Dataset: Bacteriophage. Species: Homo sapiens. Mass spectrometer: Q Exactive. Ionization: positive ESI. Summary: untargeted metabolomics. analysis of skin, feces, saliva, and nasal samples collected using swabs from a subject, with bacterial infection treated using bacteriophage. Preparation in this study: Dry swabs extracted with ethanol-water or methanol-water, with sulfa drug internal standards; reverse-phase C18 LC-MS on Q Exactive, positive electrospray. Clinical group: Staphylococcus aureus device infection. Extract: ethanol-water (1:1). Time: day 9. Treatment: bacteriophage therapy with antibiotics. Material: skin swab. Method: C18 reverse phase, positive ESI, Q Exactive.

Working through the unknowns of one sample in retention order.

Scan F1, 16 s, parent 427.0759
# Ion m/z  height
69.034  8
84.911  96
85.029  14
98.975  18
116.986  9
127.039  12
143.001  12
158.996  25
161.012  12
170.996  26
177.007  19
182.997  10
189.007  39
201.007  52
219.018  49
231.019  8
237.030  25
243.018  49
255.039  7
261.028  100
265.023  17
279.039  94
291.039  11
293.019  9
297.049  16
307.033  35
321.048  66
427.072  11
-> Losses from the precursor: C6H10O5 to 265.023. By mass alone: 127.039 C6H7O3+, 85.029 C4H5O2+, 69.034 C4H5O+.

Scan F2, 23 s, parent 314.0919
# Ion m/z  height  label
60.018  2
70.065  4  C4H8N+
73.029  2
84.044  2
85.028  2
87.044  2
97.028  71  C5H5O2+
112.051  2
127.849  2
128.070  3
128.089  2
136.062  100  C5H6N5+ protonated adenine
138.055  2
142.006  2
143.017  5  C6H7O2S+ (C5H9N5O2 lost)
151.967  2
161.026  4  C6H9O3S+ (C5H7N5O lost)
164.057  7  C6H6N5O+ (C5H10O3S lost)
178.072  6  C7H8N5O+ (C4H8O3S lost)
179.037  4  C6H11O4S+ from *C1OC(C[S+](C)[O-])C(O)C1O
182.092  7  C8H12N3O2+ (C3H4N2O2S lost)
250.108  4
268.118  3
296.079  9
296.114  7
296.146  3
314.091  21  precursor
-> Likely 5'-Deoxy-5'-(methylsulfinyl)adenosine, C[S+]([O-])CC1OC(n2cnc3c(N)ncnc32)C(O)C1O (C11H15N5O4S, [M+H]+). Likely class: 5'-deoxyribonucleosides.
Ranked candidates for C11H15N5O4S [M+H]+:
  5'-Deoxy-5'-(methylsulfinyl)adenosine, C[S+]([O-])CC1OC(n2cnc3c(N)ncnc32)C(O)C1O, p=70%
  other, p=30%

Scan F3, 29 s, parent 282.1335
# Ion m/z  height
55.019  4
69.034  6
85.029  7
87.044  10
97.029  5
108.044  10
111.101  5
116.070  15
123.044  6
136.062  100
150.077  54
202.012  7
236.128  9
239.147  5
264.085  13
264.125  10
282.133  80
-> Best ion formula, uncertain: C14H20NO5+. This scan alone may not settle the call.

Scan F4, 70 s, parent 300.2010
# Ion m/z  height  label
52.907  9
74.107  9
85.117  11
89.060  100  C4H9O2+ from *CCOCCO
93.919  10
133.086  40  C6H13O3+ from *CCOCCOCCO
148.841  11
167.883  12
177.113  17
252.128  17
282.140  27
283.174  35  C12H27O7+ (NH3 lost)
-> Likely Hexaethylene glycol, OCCOCCOCCOCCOCCOCCO (C12H26O7, [M+NH4]+). Likely class: Organooxygen compounds. This scan alone may not settle the call.
Ranked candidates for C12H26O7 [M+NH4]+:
  Hexaethylene glycol, OCCOCCOCCOCCOCCOCCO, p=88%
  other, p=12%

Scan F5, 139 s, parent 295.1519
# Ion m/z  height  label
71.050  6  C4H7O+
83.049  3  C5H7O+
93.070  3  C7H9+
95.049  3  C6H7O+
95.086  6  C7H11+
97.065  4  C6H9O+ (C8H15NaO4 lost)
107.086  5  C8H11+ (C6H13NaO5 lost)
109.101  4  C8H13+ (C6H11NaO5 lost)
111.081  4  C7H11O+ (C7H13NaO4 lost)
119.085  3  C9H11+ (C5H13NaO5 lost)
121.065  3  C8H9O+ (C6H15NaO4 lost)
121.101  4  C9H13+ (C5H11NaO5 lost)
123.081  4  C8H11O+ (C6H13NaO4 lost)
125.060  11  C7H9O2+ (C7H15NaO3 lost)
127.112  10  C8H15O+ (C6H9NaO4 lost)
135.080  4  C9H11O+ (C5H13NaO4 lost)
145.101  4  C11H13+ (C3H11NaO5 lost)
149.132  3  C11H17+ (C3H7NaO5 lost)
151.040  5  C8H7O3+ (C6H17NaO2 lost)
167.143  4  C11H19O+ (C3H5NaO4 lost)
181.123  6  C11H17O2+ (C3H7NaO3 lost)
191.106  6  C12H15O2+ (C2H9NaO3 lost)
209.117  24  C12H17O3+ (C2H7NaO2 lost)
237.110  7  C11H18NaO4+ (C3H6O lost)
277.105  4
277.142  6
277.181  4
295.152  100  precursor
-> Best ion formula, uncertain: C14H24NaO5+. Another ion of the same compound would help confirm this.

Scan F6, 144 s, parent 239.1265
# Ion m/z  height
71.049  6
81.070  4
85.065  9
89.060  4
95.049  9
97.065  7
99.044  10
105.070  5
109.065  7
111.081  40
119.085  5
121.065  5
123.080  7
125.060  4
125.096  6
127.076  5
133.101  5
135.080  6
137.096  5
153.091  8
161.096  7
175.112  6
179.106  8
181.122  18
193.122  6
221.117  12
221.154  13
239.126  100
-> Losses from the precursor: CH2O2 to 193.122, C2H4O2 to 179.106. By mass alone: 137.096 C9H13O+, 135.080 C9H11O+, 133.101 C10H13+, 127.076 C7H11O2+, 125.096 C8H13O+, 125.060 C7H9O2+, 123.080 C8H11O+, 121.065 C8H9O+, 119.085 C9H11+, 111.081 C7H11O+, 109.065 C7H9O+, 105.070 C8H9+, 99.044 C5H7O2+, 97.065 C6H9O+, 95.049 C6H7O+, 89.060 C4H9O2+, 85.065 C5H9O+, 81.070 C6H9+, 71.049 C4H7O+.

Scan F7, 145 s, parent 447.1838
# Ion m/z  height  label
87.044  14  C4H7O2+
89.060  26  C4H9O2+
90.063  11
102.091  6
103.039  23  C4H7O3+
123.044  6  C7H7O2+
133.086  16  C6H13O3+
203.053  14  C6H12NaO6+
230.249  6
285.130  47  C12H22NaO6+ (C6H10O5 lost)
447.183  100  precursor
-> C18H32NaO11+; most likely C18H32O11 as [M+Na]+. No structure assigned.

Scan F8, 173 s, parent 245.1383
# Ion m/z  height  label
55.055  7  C4H7+ (C8H14O5 lost)
57.034  8  C3H5O+ (C9H16O4 lost)
67.055  7  C5H7+ (C7H14O5 lost)
69.034  5  C4H5O+ (C8H16O4 lost)
79.054  8  C6H7+ (C6H14O5 lost)
81.070  6  C6H9+ (C6H12O5 lost)
83.085  10  C6H11+ (C6H10O5 lost)
95.086  5  C7H11+ (C5H10O5 lost)
97.101  26  C7H13+ (C5H8O5 lost)
105.070  5  C8H9+ (C4H12O5 lost)
107.085  12  C8H11+ (C4H10O5 lost)
125.060  4  C7H9O2+ (C5H12O3 lost)
125.096  34  C8H13O+ (C4H8O4 lost)
130.123  7
131.126  8
135.080  8  C9H11O+ (C3H10O4 lost)
145.101  5  C11H13+ (CH8O5 lost)
157.101  6
159.117  5
171.101  6  C9H15O3+ (C3H6O2 lost)
185.097  5
185.132  7
189.112  37  C9H17O4+ (C3H4O lost)
198.185  9
199.111  5
199.189  100
227.143  7
245.137  15  precursor
-> Best ion formula, uncertain: C12H21O5+.

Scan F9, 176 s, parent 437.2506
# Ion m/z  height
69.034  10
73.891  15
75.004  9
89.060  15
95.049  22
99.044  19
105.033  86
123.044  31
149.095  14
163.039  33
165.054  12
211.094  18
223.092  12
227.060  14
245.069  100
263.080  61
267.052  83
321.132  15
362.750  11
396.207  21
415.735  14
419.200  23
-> By mass alone: 99.044 C5H7O2+, 95.049 C6H7O+, 89.060 C4H9O2+, 69.034 C4H5O+.

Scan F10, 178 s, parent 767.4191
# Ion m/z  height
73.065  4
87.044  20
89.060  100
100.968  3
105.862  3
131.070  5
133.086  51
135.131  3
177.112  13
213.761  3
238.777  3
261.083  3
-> By mass alone: 133.086 C6H13O3+, 89.060 C4H9O2+, 87.044 C4H7O2+. Possible markers: 133.086 (polyethylene glycol unit), 89.060 (polyethylene glycol unit).

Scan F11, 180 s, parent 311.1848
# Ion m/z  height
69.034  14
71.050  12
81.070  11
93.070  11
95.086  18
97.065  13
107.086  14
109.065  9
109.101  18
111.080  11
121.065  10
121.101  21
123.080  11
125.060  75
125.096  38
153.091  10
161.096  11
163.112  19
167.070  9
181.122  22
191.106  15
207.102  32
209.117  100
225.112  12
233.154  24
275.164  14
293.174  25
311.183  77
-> Likely calcium adduct ion: CaC11H31N2O5+.

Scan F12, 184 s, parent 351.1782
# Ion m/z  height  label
71.049  1  C4H7O+
85.065  1  C5H9O+
93.070  1  C7H9+
95.085  1  C7H11+
99.044  2  C5H7O2+
105.070  1  C8H9+
107.085  1  C8H11+
109.065  1  C7H9O+
111.080  1  C7H11O+
121.039  1
123.042  1  C5H8NaO2+
123.081  1  C8H11O+
125.096  1  C8H13O+
135.080  1  C9H11O+
149.096  1  C10H13O+
151.075  1  C9H11O2+
151.112  1  C10H15O+
235.094  12  C11H16NaO4+ (C6H12O2 lost)
251.126  1
275.126  1  C14H20NaO4+ (C3H8O2 lost)
277.107  1
293.136  3  C14H22NaO5+ (C3H6O lost)
293.172  9  C15H26NaO4+ (C2H2O2 lost)
315.160  1
333.130  1
333.168  5  C17H26NaO5+ (H2O lost)
333.205  1
351.178  100  precursor
-> C17H28NaO6+; most likely C17H28O6 as [M+Na]+. No structure assigned. This scan alone may not settle the call.

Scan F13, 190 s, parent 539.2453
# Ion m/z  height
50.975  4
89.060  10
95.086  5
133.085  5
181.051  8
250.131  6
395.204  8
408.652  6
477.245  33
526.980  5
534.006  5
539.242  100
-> By mass alone: 95.086 C7H11+, 89.060 C4H9O2+. Possible markers: 89.060 (polyethylene glycol unit).

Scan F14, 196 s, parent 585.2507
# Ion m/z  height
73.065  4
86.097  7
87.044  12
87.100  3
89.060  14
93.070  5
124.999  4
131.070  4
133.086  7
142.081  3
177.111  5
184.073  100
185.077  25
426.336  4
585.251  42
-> By mass alone: 133.086 C6H13O3+, 89.060 C4H9O2+, 87.044 C4H7O2+, 86.097 C5H12N+.

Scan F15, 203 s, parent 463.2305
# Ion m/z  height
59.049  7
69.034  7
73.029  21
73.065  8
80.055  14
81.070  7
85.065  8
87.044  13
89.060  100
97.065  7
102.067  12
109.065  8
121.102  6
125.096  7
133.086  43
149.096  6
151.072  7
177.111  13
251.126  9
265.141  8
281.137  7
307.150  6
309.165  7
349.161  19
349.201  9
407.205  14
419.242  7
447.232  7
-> Ranked ion formulas (unconfirmed): C23H36NaO8+ 0.14. By mass alone: 149.096 C10H13O+, 133.086 C6H13O3+, 125.096 C8H13O+, 121.102 C9H13+, 109.065 C7H9O+, 97.065 C6H9O+, 89.060 C4H9O2+, 87.044 C4H7O2+, 85.065 C5H9O+, 81.070 C6H9+, 73.065 C4H9O+, 73.029 C3H5O2+, 69.034 C4H5O+, 59.049 C3H7O+. Possible markers: 133.086 (polyethylene glycol unit), 89.060 (polyethylene glycol unit).

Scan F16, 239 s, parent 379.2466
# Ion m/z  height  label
71.049  34  C4H7O+
81.070  18  C6H9+
93.070  20  C7H9+
95.086  19  C7H11+
99.044  23  C5H7O2+
107.086  21  C8H11+
111.080  22  C7H11O+
119.086  21  C9H11+
121.101  20  C9H13+
123.042  18
125.096  36  C8H13O+
127.112  100  C8H15O+
133.101  20  C10H13+
135.080  17  C9H11O+
139.075  16  C8H11O2+
141.091  17  C8H13O2+
145.101  19  C11H13+
147.117  32  C11H15+
149.096  22  C10H13O+
151.112  26  C10H15O+
153.091  28  C9H13O2+
155.106  69  C9H15O2+
165.127  20  C11H17O+
191.106  21  C12H15O2+ (C10H20O3 lost)
209.117  61  C12H17O3+ (C10H18O2 lost)
221.154  20  C14H21O2+ (C8H14O3 lost)
361.237  34  C22H33O4+ (H2O lost)
379.248  54  precursor
-> C22H35O5+; most likely C22H34O5 as [M+H]+. No structure assigned.

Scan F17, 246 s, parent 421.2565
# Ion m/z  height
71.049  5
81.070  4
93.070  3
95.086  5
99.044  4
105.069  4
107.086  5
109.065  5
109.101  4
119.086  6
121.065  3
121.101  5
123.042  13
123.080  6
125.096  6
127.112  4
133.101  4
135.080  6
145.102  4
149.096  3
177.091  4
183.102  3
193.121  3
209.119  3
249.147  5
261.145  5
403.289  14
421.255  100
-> By mass alone: 149.096 C10H13O+, 133.101 C10H13+, 127.112 C8H15O+, 125.096 C8H13O+, 123.080 C8H11O+, 121.101 C9H13+, 121.065 C8H9O+, 119.086 C9H11+, 109.101 C8H13+, 109.065 C7H9O+, 107.086 C8H11+, 105.069 C8H9+, 99.044 C5H7O2+, 95.086 C7H11+, 93.070 C7H9+, 81.070 C6H9+, 71.049 C4H7O+.

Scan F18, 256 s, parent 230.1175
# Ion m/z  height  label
82.065  8  C5H8N+ (C9H8O2 lost)
91.054  18  C7H7+ (C7H9NO2 lost)
94.065  7  C6H8N+ (C8H8O2 lost)
103.054  5  C8H7+ (C6H9NO2 lost)
107.049  7  C7H7O+ (C7H9NO lost)
123.879  2
131.049  11  C9H7O+ (C5H9NO lost)
182.096  7  C13H12N+ (CH4O2 lost)
184.112  67  C13H14N+ (CH2O2 lost)
230.118  100  precursor
-> Tentatively 2-(2-methylpyrrol-1-yl)-3-phenylpropanoic acid, Cc1cccn1C(Cc1ccccc1)C(=O)O (C14H15NO2, [M+H]+). Likely class: Phenylpropanoic acids.
Ranked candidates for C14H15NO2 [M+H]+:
  2-(2-methylpyrrol-1-yl)-3-phenylpropanoic acid, Cc1cccn1C(Cc1ccccc1)C(=O)O, p=54%
  Cc1ccn(C(Cc2ccccc2)C(=O)O)c1 (in silico), p=3%
  other, p=43%

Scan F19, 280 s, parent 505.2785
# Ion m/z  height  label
55.055  8  C4H7+
69.070  10  C5H9+
71.049  9  C4H7O+
81.070  11  C6H9+
89.060  12  C4H9O2+
93.070  14  C7H9+
95.086  10  C7H11+
99.044  8  C5H7O2+
105.033  6  C7H5O+
107.086  18  C8H11+
109.101  21  C8H13+
119.085  7  C9H11+
123.042  7  C5H8NaO2+
123.116  10  C9H15+
125.096  10  C8H13O+
133.086  12  C6H13O3+
133.101  16  C10H13+
135.080  8  C9H11O+
137.096  7  C9H13O+
147.116  10  C11H15+
149.096  10  C10H13O+
155.107  11  C9H15O2+
159.117  9  C12H15+
317.138  12
317.172  100  C17H26NaO4+ (C9H16O4 lost)
386.332  7
448.219  8
487.338  8
-> C26H42NaO8+; most likely C26H42O8 as [M+Na]+. No structure assigned.
